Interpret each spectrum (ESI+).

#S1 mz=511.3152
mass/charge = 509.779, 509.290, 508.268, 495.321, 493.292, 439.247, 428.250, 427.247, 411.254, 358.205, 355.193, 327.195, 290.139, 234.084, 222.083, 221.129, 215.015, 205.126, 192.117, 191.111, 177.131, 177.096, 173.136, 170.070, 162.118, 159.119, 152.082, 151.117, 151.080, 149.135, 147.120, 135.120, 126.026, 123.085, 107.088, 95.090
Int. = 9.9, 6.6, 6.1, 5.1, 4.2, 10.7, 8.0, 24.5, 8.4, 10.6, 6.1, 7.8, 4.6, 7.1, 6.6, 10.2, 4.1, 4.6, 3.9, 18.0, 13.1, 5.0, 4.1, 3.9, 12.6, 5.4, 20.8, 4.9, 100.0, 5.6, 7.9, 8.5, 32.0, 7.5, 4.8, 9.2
Formula: undetermined. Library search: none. Eluted at 357 s.

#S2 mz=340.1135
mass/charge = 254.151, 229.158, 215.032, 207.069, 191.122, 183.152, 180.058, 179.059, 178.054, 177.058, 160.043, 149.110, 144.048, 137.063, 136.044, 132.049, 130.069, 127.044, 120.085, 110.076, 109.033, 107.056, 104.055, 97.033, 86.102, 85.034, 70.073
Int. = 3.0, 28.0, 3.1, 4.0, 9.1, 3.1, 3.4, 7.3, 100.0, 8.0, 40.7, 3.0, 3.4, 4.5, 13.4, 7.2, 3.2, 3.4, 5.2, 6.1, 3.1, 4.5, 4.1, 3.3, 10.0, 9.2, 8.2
Formula candidates: C15H19FN3O3S+ 0.63. Top candidate: [M+H]+ of C15H18FN3O3S. Under C15H19FN3O3S+: fragments: 178.054 C6H12NO3S+, 177.058 C7H13O3S+, 160.043 C6H10NO2S+, 136.044 C4H10NO2S+, 132.049 C5H10NOS+, 120.085 C5H14NS+, 104.055 C4H10NS+. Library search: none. Eluted at 206 s.

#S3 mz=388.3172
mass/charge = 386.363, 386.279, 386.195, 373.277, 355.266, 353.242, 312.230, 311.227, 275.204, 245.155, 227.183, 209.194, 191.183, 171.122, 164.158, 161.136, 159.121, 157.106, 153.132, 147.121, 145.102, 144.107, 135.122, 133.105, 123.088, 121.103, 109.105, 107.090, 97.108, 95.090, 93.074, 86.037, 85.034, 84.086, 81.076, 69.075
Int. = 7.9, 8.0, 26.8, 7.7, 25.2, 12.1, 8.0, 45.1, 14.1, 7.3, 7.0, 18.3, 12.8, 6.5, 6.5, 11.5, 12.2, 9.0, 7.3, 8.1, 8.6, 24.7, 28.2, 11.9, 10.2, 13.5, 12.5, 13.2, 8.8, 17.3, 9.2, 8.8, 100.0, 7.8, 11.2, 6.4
Formula: undetermined. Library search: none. Eluted at 318 s.

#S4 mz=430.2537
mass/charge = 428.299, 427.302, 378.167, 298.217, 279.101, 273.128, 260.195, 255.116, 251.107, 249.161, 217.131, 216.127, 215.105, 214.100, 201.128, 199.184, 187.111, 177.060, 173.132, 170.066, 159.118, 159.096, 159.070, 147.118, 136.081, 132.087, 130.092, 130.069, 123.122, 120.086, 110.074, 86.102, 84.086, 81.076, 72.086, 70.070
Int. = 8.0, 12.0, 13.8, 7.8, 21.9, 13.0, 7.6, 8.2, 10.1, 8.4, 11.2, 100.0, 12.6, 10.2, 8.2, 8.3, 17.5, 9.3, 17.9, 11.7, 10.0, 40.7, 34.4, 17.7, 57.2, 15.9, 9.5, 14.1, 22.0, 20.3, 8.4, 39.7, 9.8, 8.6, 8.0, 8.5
Formula: undetermined. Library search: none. Eluted at 228 s.

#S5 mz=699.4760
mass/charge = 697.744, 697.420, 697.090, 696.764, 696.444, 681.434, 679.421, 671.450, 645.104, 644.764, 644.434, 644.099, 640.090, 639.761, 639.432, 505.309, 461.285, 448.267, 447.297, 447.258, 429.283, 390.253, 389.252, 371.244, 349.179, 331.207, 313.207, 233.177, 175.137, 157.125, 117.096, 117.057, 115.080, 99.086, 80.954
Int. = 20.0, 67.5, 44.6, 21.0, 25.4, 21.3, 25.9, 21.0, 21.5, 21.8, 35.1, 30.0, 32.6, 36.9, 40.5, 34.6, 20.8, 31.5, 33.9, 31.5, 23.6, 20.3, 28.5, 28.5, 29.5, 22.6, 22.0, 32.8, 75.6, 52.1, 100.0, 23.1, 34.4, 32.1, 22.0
Mass differences fit C2H4 to 671.450. Formula: undetermined. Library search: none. Eluted at 522 s.

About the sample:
Species: Mus musculus
Mass spectrometer: impact
Study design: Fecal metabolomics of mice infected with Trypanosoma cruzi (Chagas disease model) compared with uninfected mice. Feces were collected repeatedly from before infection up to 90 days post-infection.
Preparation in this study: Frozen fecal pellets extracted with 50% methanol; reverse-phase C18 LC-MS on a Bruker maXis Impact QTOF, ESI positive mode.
Method: LC-MS C18 positive ESI, maXis Impact
Latitude and longitude as deposited: 32.84 N, 117.26 W
Treatment: Trypanosoma cruzi infection (CL+Luc)
Health: Chagas disease (infected)
Material: feces
Time: day 21 post-infection
Infection phase: post
Extract: 50% methanol
Accession: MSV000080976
